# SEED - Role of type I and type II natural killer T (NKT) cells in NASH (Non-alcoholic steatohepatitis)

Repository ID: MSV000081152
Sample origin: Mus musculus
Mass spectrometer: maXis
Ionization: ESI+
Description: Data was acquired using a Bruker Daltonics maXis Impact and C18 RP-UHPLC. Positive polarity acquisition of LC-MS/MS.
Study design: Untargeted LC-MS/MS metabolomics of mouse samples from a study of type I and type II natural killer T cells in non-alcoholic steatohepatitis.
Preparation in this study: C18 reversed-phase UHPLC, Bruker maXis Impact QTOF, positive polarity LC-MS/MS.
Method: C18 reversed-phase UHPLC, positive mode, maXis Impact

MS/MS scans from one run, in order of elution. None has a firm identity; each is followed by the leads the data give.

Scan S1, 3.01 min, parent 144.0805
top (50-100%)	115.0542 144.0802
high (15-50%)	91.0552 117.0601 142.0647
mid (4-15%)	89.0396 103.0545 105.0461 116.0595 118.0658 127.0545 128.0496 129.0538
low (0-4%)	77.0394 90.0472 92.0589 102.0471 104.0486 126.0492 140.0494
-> Ion formula C10H10N+; adduct and structure open. A better scan would help confirm this.

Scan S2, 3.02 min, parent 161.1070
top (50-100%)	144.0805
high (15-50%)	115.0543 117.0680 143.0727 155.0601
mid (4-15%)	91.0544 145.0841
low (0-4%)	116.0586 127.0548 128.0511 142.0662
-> Tentatively Tryptamine, NCCc1c[nH]c2ccccc12 (C10H12N2, [M+H]+).
Chance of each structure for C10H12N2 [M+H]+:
  Tryptamine, NCCc1c[nH]c2ccccc12: 0.67
  other: 0.33
Assigned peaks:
  91.0544: C7H7+ (loss of C3H6N2)
  115.0543: C9H7+ (loss of CH6N2)
  143.0727: C10H9N+•
  144.0805: C10H10N+ (loss of NH3)

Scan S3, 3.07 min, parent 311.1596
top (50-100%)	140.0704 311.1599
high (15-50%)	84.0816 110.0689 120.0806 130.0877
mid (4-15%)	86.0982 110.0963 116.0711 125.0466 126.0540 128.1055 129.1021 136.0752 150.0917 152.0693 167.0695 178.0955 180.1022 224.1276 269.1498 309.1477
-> Best ion formula, uncertain: C15H23N2O5+.
Assigned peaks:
  84.0816: C5H10N+
  110.0963: C7H12N+
  116.0711: C5H10NO2+
  120.0806: C8H10N+
  125.0466: C6H7NO2+•
  126.0540: C6H8NO2+
  129.1021: C6H13N2O+
  136.0752: C8H10NO+
  140.0704: C7H10NO2+
  150.0917: C9H12NO+
  167.0695: C9H11O3+
  180.1022: C10H14NO2+
  224.1276: C12H18NO3+ (loss of C3H5NO2)
  269.1498: C13H21N2O4+ (loss of C2H2O)
  311.1599: C15H23N2O5+ precursor

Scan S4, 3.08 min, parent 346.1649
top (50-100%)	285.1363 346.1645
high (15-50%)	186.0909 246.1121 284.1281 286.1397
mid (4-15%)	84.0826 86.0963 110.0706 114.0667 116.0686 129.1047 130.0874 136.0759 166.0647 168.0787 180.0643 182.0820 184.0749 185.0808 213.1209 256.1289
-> Low-mass fragments fit 136.0759 C8H10NO+, 110.0706 C5H8N3+, 86.0963 C5H12N+. No confident formula. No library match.

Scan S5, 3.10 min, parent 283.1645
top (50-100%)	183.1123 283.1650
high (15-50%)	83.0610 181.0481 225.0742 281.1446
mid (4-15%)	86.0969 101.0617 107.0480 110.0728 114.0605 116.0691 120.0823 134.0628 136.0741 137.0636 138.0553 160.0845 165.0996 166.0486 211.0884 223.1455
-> Low-mass fragments fit 138.0553 C7H8NO2+, 86.0969 C5H12N+, 83.0610 C4H7N2+. No confident formula. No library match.

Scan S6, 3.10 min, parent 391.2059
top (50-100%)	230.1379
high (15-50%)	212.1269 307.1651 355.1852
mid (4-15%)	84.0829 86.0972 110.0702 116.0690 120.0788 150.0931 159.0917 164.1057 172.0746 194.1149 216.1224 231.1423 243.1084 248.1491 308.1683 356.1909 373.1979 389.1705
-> Ion C17H31N2O8+, likely [M+H]+ of C17H30N2O8; structure open.
Chance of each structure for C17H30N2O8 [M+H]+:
  CC(C)CC(NCC(=O)C(O)C(O)C(O)CO)C(=O)N1CCCC1C(=O)O (in silico): 0.17
  CCC(C)C(NCC(=O)C(O)C(O)C(O)CO)C(=O)N1CCCC1C(=O)O (in silico): 0.03
  other: 0.80
Assigned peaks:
  86.0972: C5H12N+
  159.0917: C10H11N2+
  172.0746: C11H10NO+
  212.1269: C11H18NO3+
  216.1224: C10H18NO4+
  230.1379: C11H20NO4+
  248.1491: C11H22NO5+
  307.1651: C16H23N2O4+ (loss of CH8O4)
  355.1852: C17H27N2O6+ (loss of 2 H2O)
  373.1979: C17H29N2O7+ (loss of H2O)

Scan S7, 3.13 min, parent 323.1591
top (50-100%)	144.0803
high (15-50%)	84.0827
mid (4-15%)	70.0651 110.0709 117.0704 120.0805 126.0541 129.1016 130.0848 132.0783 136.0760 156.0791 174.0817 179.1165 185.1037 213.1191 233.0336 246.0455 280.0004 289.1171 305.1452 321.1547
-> Best ion formula, uncertain: C16H23N2O5+.
Assigned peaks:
  70.0651: C4H8N+
  117.0704: C9H9+
  120.0805: C8H10N+
  126.0541: C6H8NO2+
  129.1016: C6H13N2O+
  136.0760: C8H10NO+
  144.0803: C10H10N+
  289.1171: C15H17N2O4+ (loss of CH6O)

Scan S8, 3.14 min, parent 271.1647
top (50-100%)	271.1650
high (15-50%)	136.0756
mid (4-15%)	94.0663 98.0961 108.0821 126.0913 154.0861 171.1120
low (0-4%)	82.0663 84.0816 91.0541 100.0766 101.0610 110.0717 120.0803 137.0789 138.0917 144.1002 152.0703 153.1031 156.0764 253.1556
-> Ion C13H23N2O4+, likely [M+H]+ of C13H22N2O4; structure open.
Chance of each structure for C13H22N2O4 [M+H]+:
  O=C(O)CCCCN=CCC=NCCCCC(=O)O (in silico): 0.10
  other: 0.90
Assigned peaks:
  84.0816: C5H10N+
  91.0541: C7H7+
  98.0961: C6H12N+
  120.0803: C8H10N+
  126.0913: C7H12NO+
  136.0756: C8H10NO+
  138.0917: C8H12NO+
  152.0703: C8H10NO2+
  154.0861: C8H12NO2+
  171.1120: C8H15N2O2+
  271.1650: C13H23N2O4+ precursor

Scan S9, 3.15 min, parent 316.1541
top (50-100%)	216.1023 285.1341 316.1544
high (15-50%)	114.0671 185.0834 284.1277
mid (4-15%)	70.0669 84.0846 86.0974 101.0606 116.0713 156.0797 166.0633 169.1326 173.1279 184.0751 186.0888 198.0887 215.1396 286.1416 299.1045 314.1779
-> Mass differences fit CH4O to 284.1277. Formula candidates: C18H22NO4+ (60% of fragment height). Assuming C18H22NO4+: main product ions: 284.1277 C17H18NO3+, 216.1023 C13H14NO2+, 184.0751 C12H10NO+, 156.0797 C11H10N+, 116.0713 C5H10NO2+. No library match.

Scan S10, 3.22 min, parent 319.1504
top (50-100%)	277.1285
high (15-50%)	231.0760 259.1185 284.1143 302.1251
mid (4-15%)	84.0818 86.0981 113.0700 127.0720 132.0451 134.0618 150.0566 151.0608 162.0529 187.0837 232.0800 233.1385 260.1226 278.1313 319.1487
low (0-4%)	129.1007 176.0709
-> Best ion formula, uncertain: C14H19N6O3+. A better scan would help confirm this.
Assigned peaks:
  113.0700: C5H9N2O+
  132.0451: C8H6NO+
  151.0608: C6H7N4O+
  231.0760: C12H11N2O3+ (loss of C2H8N4)
  233.1385: C12H17N4O+ (loss of C2H2N2O2)
  259.1185: C13H15N4O2+ (loss of CH4N2O)
  277.1285: C13H17N4O3+ (loss of CH2N2)
  284.1143: C14H14N5O2+ (loss of H2O + NH3)
  302.1251: C14H16N5O3+ (loss of NH3)
  319.1487: C14H19N6O3+ precursor

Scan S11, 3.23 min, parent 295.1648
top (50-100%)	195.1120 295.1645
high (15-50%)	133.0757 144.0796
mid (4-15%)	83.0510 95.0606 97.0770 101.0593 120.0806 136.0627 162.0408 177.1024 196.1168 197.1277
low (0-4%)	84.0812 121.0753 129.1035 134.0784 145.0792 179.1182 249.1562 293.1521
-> Best ion formula, uncertain: C15H23N2O4+.
Assigned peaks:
  95.0606: C5H7N2+
  101.0593: C5H9O2+
  120.0806: C8H10N+
  133.0757: C8H9N2+
  136.0627: C7H8N2O+•
  144.0796: C10H10N+
  177.1024: C10H13N2O+
  195.1120: C10H15N2O2+
  197.1277: C10H17N2O2+ (loss of C5H6O2)
  295.1645: C15H23N2O4+ precursor

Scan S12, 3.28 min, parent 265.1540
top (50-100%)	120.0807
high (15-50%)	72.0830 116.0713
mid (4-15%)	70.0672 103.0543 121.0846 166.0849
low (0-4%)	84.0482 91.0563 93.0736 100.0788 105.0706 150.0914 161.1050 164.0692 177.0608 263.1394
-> Ion C14H21N2O3+, likely [M+H]+ of C14H20N2O3; structure open. A better scan would help confirm this.
Assigned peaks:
  103.0543: C8H7+
  116.0713: C5H10NO2+
  120.0807: C8H10N+

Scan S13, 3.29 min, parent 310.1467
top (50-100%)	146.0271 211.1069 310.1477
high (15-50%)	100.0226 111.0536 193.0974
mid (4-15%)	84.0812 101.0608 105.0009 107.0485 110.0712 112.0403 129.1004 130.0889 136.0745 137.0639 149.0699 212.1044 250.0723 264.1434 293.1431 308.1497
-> Low-mass fragments fit 110.0712 C5H8N3+, 84.0812 C5H10N+. No confident formula. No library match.

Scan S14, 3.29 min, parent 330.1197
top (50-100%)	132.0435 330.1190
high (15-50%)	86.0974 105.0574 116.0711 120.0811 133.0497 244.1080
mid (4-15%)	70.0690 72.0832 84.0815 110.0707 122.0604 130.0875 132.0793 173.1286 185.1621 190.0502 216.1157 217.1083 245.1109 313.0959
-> Low-mass fragments fit 122.0604 C7H8NO+, 120.0811 C8H10N+, 116.0711 C5H10NO2+, 110.0707 C5H8N3+, 84.0815 C5H10N+. Commonly read as 120.0811 (phenylalanine immonium), though other structures fit. Formula candidates: C15H16N5O4+ (63% of fragment height); C14H21ClN3O4+ (76% of fragment height). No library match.

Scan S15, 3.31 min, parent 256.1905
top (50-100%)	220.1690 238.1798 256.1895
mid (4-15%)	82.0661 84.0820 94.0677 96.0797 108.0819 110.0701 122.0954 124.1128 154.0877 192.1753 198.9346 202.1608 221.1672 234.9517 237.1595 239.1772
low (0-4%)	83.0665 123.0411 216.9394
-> Best ion formula, uncertain: C14H26NO3+.
Assigned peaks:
  96.0797: C6H10N+
  122.0954: C8H12N+
  124.1128: C8H14N+
  192.1753: C13H22N+ (loss of CH2O2 + H2O)
  220.1690: C14H22NO+ (loss of 2 H2O)
  238.1798: C14H24NO2+ (loss of H2O)
  256.1895: C14H26NO3+ precursor

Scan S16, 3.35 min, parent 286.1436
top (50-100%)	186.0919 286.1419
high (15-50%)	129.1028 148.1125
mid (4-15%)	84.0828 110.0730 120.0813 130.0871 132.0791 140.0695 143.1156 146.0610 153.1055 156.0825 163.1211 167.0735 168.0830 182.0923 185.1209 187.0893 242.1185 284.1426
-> Ion C17H20NO3+, likely [M+H]+ of C17H19NO3; structure open.
Assigned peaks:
  120.0813: C8H10N+
  140.0695: C7H10NO2+
  148.1125: C10H14N+
  186.0919: C12H12NO+
  286.1419: C17H20NO3+ precursor

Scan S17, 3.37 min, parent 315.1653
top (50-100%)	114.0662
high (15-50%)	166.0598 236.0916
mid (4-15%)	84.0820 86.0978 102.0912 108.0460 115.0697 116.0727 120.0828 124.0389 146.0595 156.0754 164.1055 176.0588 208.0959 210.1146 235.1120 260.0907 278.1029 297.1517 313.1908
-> Low-mass fragments fit 102.0912 C5H12NO+. Formula candidates: C13H23N4O5+ (45% of fragment height). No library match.

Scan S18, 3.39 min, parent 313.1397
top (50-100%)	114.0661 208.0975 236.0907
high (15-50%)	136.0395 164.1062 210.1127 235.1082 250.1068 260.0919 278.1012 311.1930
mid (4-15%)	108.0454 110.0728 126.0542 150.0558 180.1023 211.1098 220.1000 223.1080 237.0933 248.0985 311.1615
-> Low-mass fragments fit 114.0661 C4H8N3O+. No confident formula. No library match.

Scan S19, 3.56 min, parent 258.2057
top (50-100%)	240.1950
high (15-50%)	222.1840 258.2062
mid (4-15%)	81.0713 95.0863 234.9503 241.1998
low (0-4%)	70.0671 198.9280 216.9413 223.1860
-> Ion C14H28NO3+, likely [M+H]+ of C14H27NO3; structure open. A better scan would help confirm this.
Assigned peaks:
  95.0863: C7H11+
  222.1840: C14H24NO+ (loss of 2 H2O)
  240.1950: C14H26NO2+ (loss of H2O)
  258.2062: C14H28NO3+ precursor

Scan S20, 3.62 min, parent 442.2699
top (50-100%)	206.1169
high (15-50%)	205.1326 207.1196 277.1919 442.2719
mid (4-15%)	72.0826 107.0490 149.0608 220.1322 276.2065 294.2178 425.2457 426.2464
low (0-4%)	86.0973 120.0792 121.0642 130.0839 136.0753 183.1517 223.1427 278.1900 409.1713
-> Ion C25H36N3O4+, likely [M+H]+ of C25H35N3O4; structure open. Class: Phenols.
Chance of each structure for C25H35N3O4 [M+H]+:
  NCCCCN(CCCNC(=O)CCc1ccc(O)cc1)C(=O)CCc1ccc(O)cc1 (in silico): 0.11
  O=C(CCc1ccc(O)cc1)NCCCCNCCCNC(=O)CCc1ccc(O)cc1 (in silico): 0.05
  other: 0.84
Assigned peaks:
  107.0490: C7H7O+
  205.1326: C12H17N2O+
  206.1169: C12H16NO2+
  220.1322: C13H18NO2+
  276.2065: C16H26N3O+
  277.1919: C16H25N2O2+
  294.2178: C16H28N3O2+
  442.2719: C25H36N3O4+ precursor

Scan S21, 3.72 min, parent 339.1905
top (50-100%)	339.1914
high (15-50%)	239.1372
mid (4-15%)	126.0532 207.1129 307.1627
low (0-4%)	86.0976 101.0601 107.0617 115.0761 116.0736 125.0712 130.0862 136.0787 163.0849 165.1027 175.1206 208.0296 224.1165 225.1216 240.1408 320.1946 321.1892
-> Low-mass fragments fit 130.0862 C6H12NO2+, 125.0712 C6H9N2O+, 101.0601 C5H9O2+. No confident formula. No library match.

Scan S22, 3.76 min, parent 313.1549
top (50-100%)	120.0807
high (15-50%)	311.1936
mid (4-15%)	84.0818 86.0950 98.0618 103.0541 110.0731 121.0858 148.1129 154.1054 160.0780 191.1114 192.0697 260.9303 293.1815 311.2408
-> [M+H]+ of C18H20N2O3; probably Phe-Phe, NC(Cc1ccccc1)C(=O)NC(Cc1ccccc1)C(=O)O or a near isomer. A better scan would help confirm this.
Chance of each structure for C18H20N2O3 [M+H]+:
  Phe-Phe, NC(Cc1ccccc1)C(=O)NC(Cc1ccccc1)C(=O)O: 0.76
  other: 0.24
Assigned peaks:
  103.0541: C8H7+
  120.0807: C8H10N+
